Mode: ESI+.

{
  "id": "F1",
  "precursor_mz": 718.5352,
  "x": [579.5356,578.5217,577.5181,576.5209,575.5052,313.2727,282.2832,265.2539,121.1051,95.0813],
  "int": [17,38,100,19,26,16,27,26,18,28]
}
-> Likely the lipid PE 34:1 (C39H76NO8P, [M+H]+). Confidence 0.82. Observed at 8.7 min.
Annotated peaks: m/z 265.2539 C18H33O+; m/z 313.2727 C19H37O3+; m/z 575.5052 C37H67O4+ loss of C2H10NO4P; m/z 577.5181 C37H69O4+ loss of C2H8NO4P; m/z 579.5356 C37H71O4+ loss of C2H6NO4P

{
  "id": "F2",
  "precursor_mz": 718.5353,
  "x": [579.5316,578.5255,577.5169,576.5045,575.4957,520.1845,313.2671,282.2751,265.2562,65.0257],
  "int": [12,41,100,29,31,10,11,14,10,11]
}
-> Ion C39H77NO8P+, likely [M+H]+ of C39H76NO8P; structure open. Confidence 0.90. Observed at 8.8 min.
Annotated peaks: m/z 577.5169 C37H69O4+ loss of C2H8NO4P; m/z 578.5255 C33H73NO4P+ loss of C6H4O4

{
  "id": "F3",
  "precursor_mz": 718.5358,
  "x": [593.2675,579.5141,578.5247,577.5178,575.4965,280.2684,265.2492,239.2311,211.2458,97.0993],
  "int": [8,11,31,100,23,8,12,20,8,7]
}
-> Ion C39H77NO8P+, likely [M+H]+ of C39H76NO8P; structure open. Likely class: Glycerophospholipids. This scan alone may not settle the call. Confidence 0.86. Observed at 8.8 min.
Annotated peaks: m/z 97.0993 C7H13+; m/z 577.5178 C37H69O4+ loss of C2H8NO4P; m/z 578.5247 C33H73NO4P+ loss of C6H4O4; m/z 579.5141 C33H72O5P+ loss of C6H5NO3

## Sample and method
Organism or sample type: Pseudomonas aeruginosa
MS platform: microTOF LC
Preparation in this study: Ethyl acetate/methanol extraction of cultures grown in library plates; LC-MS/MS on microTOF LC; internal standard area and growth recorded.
Strain: PA14
Genotype: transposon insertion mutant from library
Extract: ethyl acetate/methanol
Project: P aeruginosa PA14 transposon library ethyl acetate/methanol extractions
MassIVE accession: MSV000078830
